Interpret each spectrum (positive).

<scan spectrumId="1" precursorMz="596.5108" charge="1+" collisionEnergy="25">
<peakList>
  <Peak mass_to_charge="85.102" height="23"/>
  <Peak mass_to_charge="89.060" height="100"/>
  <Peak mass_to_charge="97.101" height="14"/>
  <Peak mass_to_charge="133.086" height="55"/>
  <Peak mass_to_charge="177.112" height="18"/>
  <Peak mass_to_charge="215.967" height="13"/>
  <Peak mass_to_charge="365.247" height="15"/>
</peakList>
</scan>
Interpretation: [M+NH4]+ of C32H66O8; a weak lead is CCCCCCCCCCCCCCCCCCOCCOCCOCCOCCOCCOCCOCCO or something close to it. Observed at 327 s.
Peak assignments: m/z 85.102 C6H13+; m/z 97.101 C7H13+
Ranked candidates for C32H66O8 [M+NH4]+: CCCCCCCCCCCCCCCCCCOCCOCCOCCOCCOCCOCCOCCO, p=62%; not listed, p=38%

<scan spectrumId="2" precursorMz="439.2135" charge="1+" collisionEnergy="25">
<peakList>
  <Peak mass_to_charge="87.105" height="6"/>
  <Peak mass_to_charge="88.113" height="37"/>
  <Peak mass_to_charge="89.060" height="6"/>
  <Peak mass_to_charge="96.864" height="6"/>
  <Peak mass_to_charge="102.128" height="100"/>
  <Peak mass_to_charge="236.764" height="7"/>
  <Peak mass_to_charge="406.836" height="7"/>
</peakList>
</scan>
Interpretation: Small ions: 102.128 C6H16N+, 89.060 C4H9O2+, 88.113 C5H14N+. Observed at 328 s.

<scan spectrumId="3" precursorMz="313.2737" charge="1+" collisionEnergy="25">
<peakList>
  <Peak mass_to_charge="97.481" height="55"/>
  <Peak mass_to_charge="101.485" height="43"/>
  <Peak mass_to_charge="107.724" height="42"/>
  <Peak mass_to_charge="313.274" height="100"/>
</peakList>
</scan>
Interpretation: Tentative composition C19H37O3+. This scan alone may not settle the call. Some main peaks are unassigned, so the spectrum may be mixed. Observed at 328 s.

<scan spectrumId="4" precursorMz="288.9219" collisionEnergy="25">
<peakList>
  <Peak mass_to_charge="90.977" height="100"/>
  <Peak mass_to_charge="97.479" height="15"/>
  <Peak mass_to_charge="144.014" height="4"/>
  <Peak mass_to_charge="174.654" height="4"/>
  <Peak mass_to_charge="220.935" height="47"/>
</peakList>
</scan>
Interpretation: Likely inorganic or metal-containing ion. This scan alone may not settle the call. Observed at 329 s.

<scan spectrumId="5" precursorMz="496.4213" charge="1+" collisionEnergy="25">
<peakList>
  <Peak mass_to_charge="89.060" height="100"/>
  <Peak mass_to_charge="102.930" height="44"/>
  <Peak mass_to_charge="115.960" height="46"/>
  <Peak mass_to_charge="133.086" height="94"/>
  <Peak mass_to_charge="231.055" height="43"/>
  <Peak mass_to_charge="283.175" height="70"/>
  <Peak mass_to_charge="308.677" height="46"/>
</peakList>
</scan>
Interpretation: Tentative composition C26H58NO7+. Observed at 330 s.

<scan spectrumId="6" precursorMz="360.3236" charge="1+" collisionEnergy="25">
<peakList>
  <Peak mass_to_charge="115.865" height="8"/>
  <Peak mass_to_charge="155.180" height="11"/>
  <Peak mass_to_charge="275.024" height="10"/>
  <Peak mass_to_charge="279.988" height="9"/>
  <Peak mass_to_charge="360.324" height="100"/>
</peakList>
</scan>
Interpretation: Composition C22H43NNaO+; not identified further. Another ion of the same compound would help confirm this. Observed at 331 s.

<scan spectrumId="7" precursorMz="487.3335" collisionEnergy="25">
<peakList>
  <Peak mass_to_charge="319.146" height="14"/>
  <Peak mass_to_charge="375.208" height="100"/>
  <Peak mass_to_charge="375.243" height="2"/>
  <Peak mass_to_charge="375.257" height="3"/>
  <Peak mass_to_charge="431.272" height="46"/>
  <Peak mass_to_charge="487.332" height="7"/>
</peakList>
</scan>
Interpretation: Likely formula C30H47O3P ([M+H]+, ion C30H48O3P+). Observed at 333 s.

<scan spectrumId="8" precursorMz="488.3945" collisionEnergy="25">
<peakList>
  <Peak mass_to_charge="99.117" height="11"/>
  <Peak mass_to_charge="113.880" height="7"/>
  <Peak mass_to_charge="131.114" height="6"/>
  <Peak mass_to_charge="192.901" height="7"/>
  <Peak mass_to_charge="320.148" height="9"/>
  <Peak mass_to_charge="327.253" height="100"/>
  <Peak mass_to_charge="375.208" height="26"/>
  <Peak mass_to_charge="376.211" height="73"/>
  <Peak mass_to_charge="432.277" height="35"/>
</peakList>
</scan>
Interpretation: Composition C27H54NO6+; not identified further. Some main peaks are unassigned, so the spectrum may be mixed. Observed at 333 s.

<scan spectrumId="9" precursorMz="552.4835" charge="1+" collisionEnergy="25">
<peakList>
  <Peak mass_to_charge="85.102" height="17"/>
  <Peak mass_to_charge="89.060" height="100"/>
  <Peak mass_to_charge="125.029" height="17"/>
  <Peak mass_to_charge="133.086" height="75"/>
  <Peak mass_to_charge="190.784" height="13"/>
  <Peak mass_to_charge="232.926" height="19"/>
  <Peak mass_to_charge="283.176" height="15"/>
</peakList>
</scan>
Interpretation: [M+NH4]+ of C30H62O7; a weak lead is CCCCCCCCCCCCCCCCCCOCCOCCOCCOCCOCCOCCO or something close to it. Observed at 333 s.
Peak assignments: m/z 85.102 C6H13+; m/z 283.176 C12H27O7+
Ranked candidates for C30H62O7 [M+NH4]+: CCCCCCCCCCCCCCCCCCOCCOCCOCCOCCOCCOCCO, p=53%; not listed, p=47%

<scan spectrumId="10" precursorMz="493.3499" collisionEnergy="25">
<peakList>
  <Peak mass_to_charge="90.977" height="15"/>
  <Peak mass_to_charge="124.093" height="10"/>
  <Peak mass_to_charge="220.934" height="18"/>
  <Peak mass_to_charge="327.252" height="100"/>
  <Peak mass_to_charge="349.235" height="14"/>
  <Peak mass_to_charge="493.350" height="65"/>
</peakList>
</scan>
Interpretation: Tentative composition C27H50NaO6+. Observed at 333 s.
Peak assignments: m/z 327.252 C17H36NaO4+ (C10H14O2 lost); m/z 493.350 precursor

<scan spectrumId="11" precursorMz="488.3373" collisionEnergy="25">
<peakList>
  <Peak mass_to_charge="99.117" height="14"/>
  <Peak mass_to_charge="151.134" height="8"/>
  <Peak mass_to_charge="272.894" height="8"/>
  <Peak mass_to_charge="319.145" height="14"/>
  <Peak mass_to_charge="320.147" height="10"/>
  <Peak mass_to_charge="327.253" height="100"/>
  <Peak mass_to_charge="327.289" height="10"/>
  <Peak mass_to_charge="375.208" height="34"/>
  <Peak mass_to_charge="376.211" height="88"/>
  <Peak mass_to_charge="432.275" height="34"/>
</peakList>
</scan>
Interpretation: Composition C30H48O3P+; not identified further. What was isolated is the M+1 isotope of that ion. The spectrum may be mixed. Observed at 333 s.

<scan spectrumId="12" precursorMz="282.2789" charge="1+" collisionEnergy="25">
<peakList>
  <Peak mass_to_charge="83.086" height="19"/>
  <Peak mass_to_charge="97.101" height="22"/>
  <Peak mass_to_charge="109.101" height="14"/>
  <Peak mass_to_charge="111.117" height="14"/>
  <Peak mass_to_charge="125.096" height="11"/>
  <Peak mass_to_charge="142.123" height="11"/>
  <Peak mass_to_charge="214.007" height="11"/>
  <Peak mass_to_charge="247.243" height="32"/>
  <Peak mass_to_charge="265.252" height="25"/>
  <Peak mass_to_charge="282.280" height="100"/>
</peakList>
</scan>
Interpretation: Composition C18H36NO+; not identified further. Observed at 333 s.
Peak assignments: m/z 83.086 C6H11+ (C12H25NO lost); m/z 97.101 C7H13+ (C11H23NO lost); m/z 109.101 C8H13+ (C10H23NO lost); m/z 111.117 C8H15+ (C10H21NO lost); m/z 125.096 C8H13O+ (C10H23N lost); m/z 142.123 C8H16NO+ (C10H20 lost); m/z 247.243 C18H31+ (H2O + NH3 lost); m/z 282.280 precursor

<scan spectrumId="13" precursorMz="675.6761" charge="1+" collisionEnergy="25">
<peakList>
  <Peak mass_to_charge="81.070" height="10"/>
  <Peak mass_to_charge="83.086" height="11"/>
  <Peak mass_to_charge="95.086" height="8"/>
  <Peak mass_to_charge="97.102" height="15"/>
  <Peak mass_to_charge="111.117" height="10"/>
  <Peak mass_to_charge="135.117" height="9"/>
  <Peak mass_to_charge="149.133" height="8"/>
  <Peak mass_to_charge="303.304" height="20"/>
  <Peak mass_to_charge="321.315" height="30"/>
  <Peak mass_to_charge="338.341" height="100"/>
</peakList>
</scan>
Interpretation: Composition C44H87N2O2+; not identified further. Observed at 334 s.

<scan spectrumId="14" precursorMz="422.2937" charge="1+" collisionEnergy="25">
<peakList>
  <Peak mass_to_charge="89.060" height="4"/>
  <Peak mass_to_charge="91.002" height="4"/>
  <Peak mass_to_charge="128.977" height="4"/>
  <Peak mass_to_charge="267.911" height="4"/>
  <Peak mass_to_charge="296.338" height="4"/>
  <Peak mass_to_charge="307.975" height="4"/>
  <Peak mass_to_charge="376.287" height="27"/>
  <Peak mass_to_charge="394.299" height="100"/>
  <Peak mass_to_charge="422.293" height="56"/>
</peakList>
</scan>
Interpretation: Ranked ion formulas (unconfirmed): C21H44NO5S+, score 0.57. The first would be C21H43NO5S as [M+H]+. Precursor loses CO to 394.299. Observed at 334 s.

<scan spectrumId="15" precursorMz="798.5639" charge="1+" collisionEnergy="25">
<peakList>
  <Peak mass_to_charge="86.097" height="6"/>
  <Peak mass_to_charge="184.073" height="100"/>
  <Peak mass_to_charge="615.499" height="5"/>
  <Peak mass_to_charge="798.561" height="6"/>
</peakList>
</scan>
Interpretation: Probably PC 36:4;O, C44H80NO9P, as [M+H]+. Observed at 336 s.
Peak assignments: m/z 86.097 C5H12N+; m/z 184.073 C5H15NO4P+; m/z 615.499 C39H67O5+ (C5H14NO4P lost); m/z 798.561 precursor

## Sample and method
MS platform: Thermo Q Exactive Orbitrap
Run type: pooled QC
Method: positive ion mode
Sample metadata: chromatography: Reversed phase; ACQUITY UPLC CSH C18 (150 x 2.1mm,1.7um); material: Renal cancer cells (RCC4); sample source: Renal cancer cells (RCC4) Factor Value[Ion
Study: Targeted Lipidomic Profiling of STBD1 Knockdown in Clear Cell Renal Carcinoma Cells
